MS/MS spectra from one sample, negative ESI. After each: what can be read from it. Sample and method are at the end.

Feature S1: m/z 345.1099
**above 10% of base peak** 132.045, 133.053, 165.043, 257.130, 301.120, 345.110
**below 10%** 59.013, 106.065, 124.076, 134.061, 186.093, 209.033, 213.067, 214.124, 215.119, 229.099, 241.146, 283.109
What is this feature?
Losses from the precursor: CO2 to 301.120. CE 27.5.

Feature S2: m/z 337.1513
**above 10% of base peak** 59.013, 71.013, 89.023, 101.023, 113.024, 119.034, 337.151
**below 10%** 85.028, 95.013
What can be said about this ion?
Formula candidates: C15H21N4O5-, score 0.25. CE 27.5.

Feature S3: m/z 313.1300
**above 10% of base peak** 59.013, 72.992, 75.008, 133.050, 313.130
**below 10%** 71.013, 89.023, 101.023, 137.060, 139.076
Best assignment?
Formula candidates: C16H17N4O3-, score 0.11. CE 27.5.

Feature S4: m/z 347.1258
**above 10% of base peak** 59.013, 110.060, 122.060, 144.045 [C9H6NO-], 148.040, 150.055, 162.056 [C9H8NO2- (loss of C8H11NO4)], 267.114 [C16H15N2O2- (loss of CH4O4)], 273.125 [C15H17N2O3- (loss of C2H2O3)], 285.125 [C16H17N2O3- (loss of CH2O3)], 303.135 [C16H19N2O4- (loss of CO2)], 317.115 [C16H17N2O5- (loss of CH2O)], 329.112, 347.124 [C17H19N2O6- (precursor)]
**below 10%** 71.013, 188.035, 255.114 [C15H15N2O2- (loss of C2H4O4)], 257.130 [C15H17N2O2- (loss of C2H2O4)]
What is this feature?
Ion formula probably C17H19N2O6-. (p = 0.81). CE 27.5.

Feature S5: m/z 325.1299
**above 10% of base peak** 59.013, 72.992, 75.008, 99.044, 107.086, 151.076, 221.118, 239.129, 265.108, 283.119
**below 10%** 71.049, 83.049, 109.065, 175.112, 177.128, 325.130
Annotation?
The ion is C16H21O7-. CE 27.5.

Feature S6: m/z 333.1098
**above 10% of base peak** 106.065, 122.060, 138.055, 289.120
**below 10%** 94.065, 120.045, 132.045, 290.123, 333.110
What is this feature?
Losses from the precursor: CO2 to 289.120. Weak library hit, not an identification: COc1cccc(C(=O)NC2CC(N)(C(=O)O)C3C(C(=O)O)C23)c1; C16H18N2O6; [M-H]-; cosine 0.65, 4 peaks. CE 27.5.

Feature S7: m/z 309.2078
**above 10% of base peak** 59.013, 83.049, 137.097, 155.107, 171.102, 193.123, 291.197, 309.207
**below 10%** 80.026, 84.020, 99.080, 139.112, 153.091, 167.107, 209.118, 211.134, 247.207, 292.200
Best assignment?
Losses from the precursor: H2O to 291.197. Low-mass fragments fit 80.026 C3H2N3-. CE 27.5.

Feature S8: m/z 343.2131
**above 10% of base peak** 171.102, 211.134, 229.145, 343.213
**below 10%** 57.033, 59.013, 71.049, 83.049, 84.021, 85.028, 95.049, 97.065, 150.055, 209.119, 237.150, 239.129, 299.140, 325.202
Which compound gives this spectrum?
Possibly a dimer of the ion at 171.102. Losses from the precursor: H2O to 325.202. CE 27.5.

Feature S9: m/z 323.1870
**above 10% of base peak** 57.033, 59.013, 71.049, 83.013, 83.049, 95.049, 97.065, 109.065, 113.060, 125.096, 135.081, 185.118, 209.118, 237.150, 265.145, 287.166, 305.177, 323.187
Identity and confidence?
Losses from the precursor: H2O to 305.177, 2 H2O to 287.166. Formula candidates: C18H27O5-, score 0.92. Assuming C18H27O5-: fragments: 305.177 C18H25O4-, 287.166 C18H23O3-, 265.145 C15H21O4-, 237.150 C14H21O3-, 209.118 C12H17O3-. CE 27.5.

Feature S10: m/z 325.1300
**above 10% of base peak** 59.013, 72.992, 75.008, 107.086, 151.076 [C9H11O2- (loss of C7H10O5)], 221.118 [C13H17O3- (loss of C3H4O4)], 239.129 [C13H19O4- (loss of C3H2O3)], 265.109 [C14H17O5- (loss of C2H4O2)], 283.119 [C14H19O6- (loss of C2H2O)]
**below 10%** 71.049, 83.049, 87.044, 99.044, 109.065, 175.112 [C12H15O- (loss of C4H6O6)], 177.128 [C12H17O- (loss of C4H4O6)], 325.131 [C16H21O7- (precursor)]
Which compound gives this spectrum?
The ion is C16H21O7-. (p = 0.95). CE 27.5.

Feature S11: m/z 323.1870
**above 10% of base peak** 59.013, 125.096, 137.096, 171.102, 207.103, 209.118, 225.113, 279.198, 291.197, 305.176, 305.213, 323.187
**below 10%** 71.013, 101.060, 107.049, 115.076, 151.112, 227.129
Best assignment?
Losses from the precursor: H2O to 305.176, CO2 to 279.198. CE 27.5.

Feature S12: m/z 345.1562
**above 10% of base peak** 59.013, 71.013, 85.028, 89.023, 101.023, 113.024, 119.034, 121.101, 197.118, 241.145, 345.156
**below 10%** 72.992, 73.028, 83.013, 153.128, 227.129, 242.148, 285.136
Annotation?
Formula candidates: C17H21N4O4-, score 0.10. CE 27.5.

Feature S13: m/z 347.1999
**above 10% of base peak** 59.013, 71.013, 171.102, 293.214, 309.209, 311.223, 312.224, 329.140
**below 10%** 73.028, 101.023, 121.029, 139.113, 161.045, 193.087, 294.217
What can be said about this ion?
The ion is C18H32ClO4-. CE 27.5.

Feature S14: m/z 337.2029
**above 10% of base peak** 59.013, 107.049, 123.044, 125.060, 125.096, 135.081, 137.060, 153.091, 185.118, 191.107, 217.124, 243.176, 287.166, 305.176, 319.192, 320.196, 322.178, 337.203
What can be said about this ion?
Losses from the precursor: H2O to 319.192, CH4O to 305.176. CE 27.5.

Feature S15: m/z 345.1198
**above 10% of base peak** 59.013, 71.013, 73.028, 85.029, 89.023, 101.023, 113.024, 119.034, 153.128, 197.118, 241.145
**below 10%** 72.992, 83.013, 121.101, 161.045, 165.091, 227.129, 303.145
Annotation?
The ion is C15H21O9-. CE 27.5.

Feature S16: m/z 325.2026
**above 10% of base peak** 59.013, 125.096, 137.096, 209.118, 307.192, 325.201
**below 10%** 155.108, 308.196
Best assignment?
Losses from the precursor: H2O to 307.192. Formula candidates: C18H29O5-, score 0.95. The first would be C18H30O5 as [M-H]-. Assuming C18H29O5-: fragment formulas: 307.192 C18H27O4-, 209.118 C12H17O3-, 155.108 C9H15O2-. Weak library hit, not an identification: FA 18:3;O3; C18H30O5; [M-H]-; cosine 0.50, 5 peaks. CE 27.5.

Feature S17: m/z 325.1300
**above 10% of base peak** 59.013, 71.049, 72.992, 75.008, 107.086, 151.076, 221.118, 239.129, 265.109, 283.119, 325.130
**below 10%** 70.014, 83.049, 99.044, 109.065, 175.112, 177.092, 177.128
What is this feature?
The ion is C16H21O7-. CE 27.5.

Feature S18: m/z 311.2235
**above 10% of base peak** 59.013, 311.224 [C18H31O4- (precursor)]
**below 10%** 71.013, 89.023, 123.080, 125.097 [C8H13O- (loss of C10H18O3)], 139.112 [C9H15O- (loss of C9H16O3)], 149.060 [C9H9O2- (loss of C9H22O2)], 153.091, 155.144 [C10H19O- (loss of C8H12O3)], 161.046, 171.103 [C9H15O3- (loss of C9H16O)], 200.105, 249.224 [C17H29O- (loss of CH2O3)], 251.115, 265.218 [C17H29O2- (loss of CH2O2)], 267.229, 293.213 [C18H29O3- (loss of H2O)]
Which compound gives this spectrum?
Ion formula probably C18H31O4-. (p = 0.83). CE 27.5.

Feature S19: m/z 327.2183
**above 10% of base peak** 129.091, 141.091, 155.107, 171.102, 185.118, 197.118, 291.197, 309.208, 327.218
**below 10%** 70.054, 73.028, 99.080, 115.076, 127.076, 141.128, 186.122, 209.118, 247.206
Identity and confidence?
Losses from the precursor: H2O to 309.208, 2 H2O to 291.197. CE 27.5.

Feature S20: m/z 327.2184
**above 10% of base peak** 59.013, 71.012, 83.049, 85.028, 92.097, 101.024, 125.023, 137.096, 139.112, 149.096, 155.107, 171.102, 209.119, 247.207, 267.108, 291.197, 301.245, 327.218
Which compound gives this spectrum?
The ion is C18H31O5-. CE 27.5.

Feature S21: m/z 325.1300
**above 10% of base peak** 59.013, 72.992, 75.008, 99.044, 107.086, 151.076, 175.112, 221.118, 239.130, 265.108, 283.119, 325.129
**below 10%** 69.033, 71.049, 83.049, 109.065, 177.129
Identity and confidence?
The ion is C16H21O7-. CE 27.5.

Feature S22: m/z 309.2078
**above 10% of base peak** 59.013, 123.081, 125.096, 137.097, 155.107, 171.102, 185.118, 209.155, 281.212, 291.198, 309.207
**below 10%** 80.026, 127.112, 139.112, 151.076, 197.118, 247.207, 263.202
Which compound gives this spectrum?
Losses from the precursor: H2O to 291.198. Low-mass fragments fit 80.026 C3H2N3-. CE 27.5.

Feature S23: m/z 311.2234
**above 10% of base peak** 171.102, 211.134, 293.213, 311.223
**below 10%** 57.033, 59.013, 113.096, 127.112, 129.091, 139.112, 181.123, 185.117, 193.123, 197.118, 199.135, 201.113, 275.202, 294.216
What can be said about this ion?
Losses from the precursor: H2O to 293.213, 2 H2O to 275.202. CE 27.5.

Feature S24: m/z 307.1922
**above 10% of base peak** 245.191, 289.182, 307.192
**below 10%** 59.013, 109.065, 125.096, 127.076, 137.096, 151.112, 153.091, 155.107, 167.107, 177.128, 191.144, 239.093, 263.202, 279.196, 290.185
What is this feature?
Losses from the precursor: H2O to 289.182, CO2 to 263.202. Formula candidates: C18H27O4-, score 0.92. Assuming C18H27O4-: assigned ions: 289.182 C18H25O3-, 279.196 C17H27O3-, 263.202 C17H27O2-, 245.191 C17H25O-, 191.144 C13H19O-, 155.107 C9H15O2-. CE 27.5.

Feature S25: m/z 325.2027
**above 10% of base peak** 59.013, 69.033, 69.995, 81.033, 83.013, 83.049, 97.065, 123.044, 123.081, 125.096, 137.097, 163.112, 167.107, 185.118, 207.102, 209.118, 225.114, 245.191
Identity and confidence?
No annotation. CE 27.5.

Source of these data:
Study organism: Causonis japonica
Acquired on: Q Exactive
Study: Reference metabolome of Causonis japonica, several tissues, redundant spectra removed
